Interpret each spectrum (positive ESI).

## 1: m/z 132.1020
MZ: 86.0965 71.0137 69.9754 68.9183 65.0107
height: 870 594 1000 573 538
Composition C6H14NO2+; not identified further. Possibly formed in the source. Some main peaks are unassigned, so the spectrum may be mixed. Retention time: 239 s. CE 30.

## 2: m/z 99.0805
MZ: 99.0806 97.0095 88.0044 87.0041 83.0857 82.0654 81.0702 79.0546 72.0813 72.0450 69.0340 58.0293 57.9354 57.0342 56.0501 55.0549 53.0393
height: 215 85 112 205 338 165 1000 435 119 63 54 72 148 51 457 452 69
C6H11O+; most likely C6H10O as [M+H]+. No structure assigned. The spectrum may be mixed. Retention time: 240 s. CE 30.

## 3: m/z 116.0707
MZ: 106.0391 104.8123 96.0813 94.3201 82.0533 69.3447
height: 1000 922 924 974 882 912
Composition C5H10NO2+; not identified further. Possibly formed in the source. Some main peaks are unassigned, so the spectrum may be mixed. Retention time: 240 s. CE 30.

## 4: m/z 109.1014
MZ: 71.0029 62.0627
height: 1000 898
Tentative composition C8H13+. Possibly formed in the source. Some main peaks are unassigned, so the spectrum may be mixed. The spectrum may be mixed. Retention time: 240 s. CE 30.

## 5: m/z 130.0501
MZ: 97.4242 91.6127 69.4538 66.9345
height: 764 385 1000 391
Composition C5H8NO3+; not identified further. Possibly formed in the source. Some main peaks are unassigned, so the spectrum may be mixed. The spectrum may be mixed. Retention time: 241 s. CE 30.

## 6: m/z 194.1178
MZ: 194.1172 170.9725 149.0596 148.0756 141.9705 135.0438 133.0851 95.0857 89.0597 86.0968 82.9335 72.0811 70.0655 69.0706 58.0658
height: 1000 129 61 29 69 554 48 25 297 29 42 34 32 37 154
Losses from the precursor: C2H7N to 149.0596, C3H9N to 135.0438. Low-mass fragments fit 89.0597 C4H9O2+, 86.0968 C5H12N+, 72.0811 C4H10N+, 70.0655 C4H8N+, 69.0706 C5H9+, 58.0658 C3H8N+. Commonly read as 89.0597 (polyethylene glycol unit), though other structures fit. Retention time: 241 s. CE 30.

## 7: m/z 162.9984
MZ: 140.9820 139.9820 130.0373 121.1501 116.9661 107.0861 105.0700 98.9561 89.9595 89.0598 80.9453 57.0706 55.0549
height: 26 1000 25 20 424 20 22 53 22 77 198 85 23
Likely inorganic or metal-containing ion. The spectrum may be mixed. Retention time: 244 s. CE 30.

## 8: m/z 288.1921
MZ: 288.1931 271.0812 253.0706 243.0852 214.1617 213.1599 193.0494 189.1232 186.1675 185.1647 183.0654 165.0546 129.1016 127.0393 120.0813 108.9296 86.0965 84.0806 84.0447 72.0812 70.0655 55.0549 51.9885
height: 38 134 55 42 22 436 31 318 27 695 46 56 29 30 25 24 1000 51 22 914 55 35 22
[M+H]+ of C13H25N3O4; a weak lead is Ile-Val-Gly, CCC(C)C(N)C(=O)NC(C(=O)NCC(=O)O)C(C)C or something close to it. Likely class: Polypeptides. Retention time: 244 s. CE 30.
Peak formulas, by exact mass: 70.0655 C4H8N+ | 72.0812 C4H10N+ | 84.0806 C5H10N+ | 86.0965 C5H12N+ | 185.1647 C10H21N2O+ | 189.1232 C8H17N2O3+ (loss of C5H9NO) | 213.1599 C11H21N2O2+ (loss of C2H5NO2) | 288.1931 C13H26N3O4+ (precursor)
Ranked candidates for C13H25N3O4 [M+H]+: Ile-Val-Gly, CCC(C)C(N)C(=O)NC(C(=O)NCC(=O)O)C(C)C (0.40) | Val-Ile-Gly, CCC(C)C(NC(=O)C(N)C(C)C)C(=O)NCC(=O)O (0.04) | not listed (0.56)

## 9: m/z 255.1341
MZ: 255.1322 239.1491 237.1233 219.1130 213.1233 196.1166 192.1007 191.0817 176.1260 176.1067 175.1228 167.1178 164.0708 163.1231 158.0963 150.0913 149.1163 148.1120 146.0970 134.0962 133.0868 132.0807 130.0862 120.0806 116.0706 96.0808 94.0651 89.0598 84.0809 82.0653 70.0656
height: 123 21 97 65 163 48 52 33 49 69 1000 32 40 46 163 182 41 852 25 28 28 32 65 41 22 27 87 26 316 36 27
[M+H]+ of C12H18N2O4; best candidate, uncertain: pyrraline, NC(CCCCn1c(C=O)ccc1CO)C(=O)O. Likely class: Carboxylic acids and derivatives. Retention time: 245 s. CE 30.
Peak formulas, by exact mass: 84.0809 C5H10N+ | 94.0651 C6H8N+ | 120.0806 C8H10N+ | 130.0862 C6H12NO2+ | 148.1120 C10H14N+ | 150.0913 C9H12NO+ | 158.0963 C11H12N+ (loss of CH7NO4) | 163.1231 C10H15N2+ (loss of C2H4O4) | 164.0708 C9H10NO2+ (loss of C3H9NO2) | 175.1228 C11H15N2+ (loss of CH4O4) | 176.1067 C11H14NO+ (loss of CH5NO3) | 213.1233 C10H17N2O3+ (loss of C2H2O) | 219.1130 C12H15N2O2+ (loss of 2 H2O) | 237.1233 C12H17N2O3+ (loss of H2O) | 255.1322 C12H19N2O4+ (precursor)
Ranked candidates for C12H18N2O4 [M+H]+: pyrraline, NC(CCCCn1c(C=O)ccc1CO)C(=O)O (0.68) | NC(CCCCc1cc(CO)[nH]c1C=O)C(=O)O (0.04) | not listed (0.28)

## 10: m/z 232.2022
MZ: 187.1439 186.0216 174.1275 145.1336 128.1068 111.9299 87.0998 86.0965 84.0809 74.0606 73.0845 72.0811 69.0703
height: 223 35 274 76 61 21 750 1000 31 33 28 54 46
Tentative composition C11H26N3O2+. This spectrum alone may not be enough to confirm it. The spectrum may be mixed. Retention time: 245 s. CE 30.
Peak formulas, by exact mass: 69.0703 C5H9+ | 72.0811 C4H10N+ | 86.0965 C5H12N+ | 128.1068 C7H14NO+ | 145.1336 C7H17N2O+ (loss of C4H9NO) | 187.1439 C9H19N2O2+ (loss of C2H7N)

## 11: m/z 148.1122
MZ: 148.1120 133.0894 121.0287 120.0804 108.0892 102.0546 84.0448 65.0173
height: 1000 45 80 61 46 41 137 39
C10H14N+; most likely C10H13N as [M+H]+. No structure assigned. Retention time: 246 s. CE 30.

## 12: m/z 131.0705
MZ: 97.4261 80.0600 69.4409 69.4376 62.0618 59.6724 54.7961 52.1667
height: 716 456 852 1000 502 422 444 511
Tentative composition C6H11O3+. This scan alone may not settle the call. Some main peaks are unassigned, so the spectrum may be mixed. Retention time: 247 s. CE 30.

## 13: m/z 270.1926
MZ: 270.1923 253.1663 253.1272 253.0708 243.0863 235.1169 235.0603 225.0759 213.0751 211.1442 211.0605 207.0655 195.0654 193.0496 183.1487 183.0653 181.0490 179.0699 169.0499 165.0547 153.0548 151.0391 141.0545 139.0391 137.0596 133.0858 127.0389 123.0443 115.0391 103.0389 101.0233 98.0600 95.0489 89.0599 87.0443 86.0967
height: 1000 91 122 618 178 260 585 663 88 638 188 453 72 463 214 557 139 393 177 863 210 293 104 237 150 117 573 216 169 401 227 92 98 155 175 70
Composition C12H24N5O2+; not identified further. This scan alone may not settle the call. Some main peaks are unassigned, so the spectrum may be mixed. The spectrum may be mixed. Retention time: 248 s. CE 30.

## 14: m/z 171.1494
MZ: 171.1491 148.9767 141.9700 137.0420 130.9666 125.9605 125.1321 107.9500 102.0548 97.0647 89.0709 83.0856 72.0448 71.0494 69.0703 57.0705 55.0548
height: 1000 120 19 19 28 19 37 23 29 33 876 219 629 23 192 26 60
C9H19N2O+; most likely C9H18N2O as [M+H]+. No structure assigned. Retention time: 249 s. CE 30.
Peak formulas, by exact mass: 55.0548 C4H7+ | 69.0703 C5H9+ | 72.0448 C3H6NO+ (loss of C6H13N) | 83.0856 C6H11+ (loss of C3H8N2O) | 89.0709 C3H9N2O+ (loss of C6H10) | 171.1491 C9H19N2O+ (precursor)
Ranked candidates for C9H18N2O [M+H]+: 3-Cyclohexyl-1,1-dimethylurea, CN(C)C(=O)NC1CCCCC1 (0.27) | not listed (0.73)

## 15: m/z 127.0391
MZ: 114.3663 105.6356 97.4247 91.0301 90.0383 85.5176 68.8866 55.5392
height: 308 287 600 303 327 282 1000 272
Tentative composition C6H7O3+. Some main peaks are unassigned, so the spectrum may be mixed. Retention time: 250 s. CE 30.

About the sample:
MS platform: Thermo Scientific Q Exactive Plus
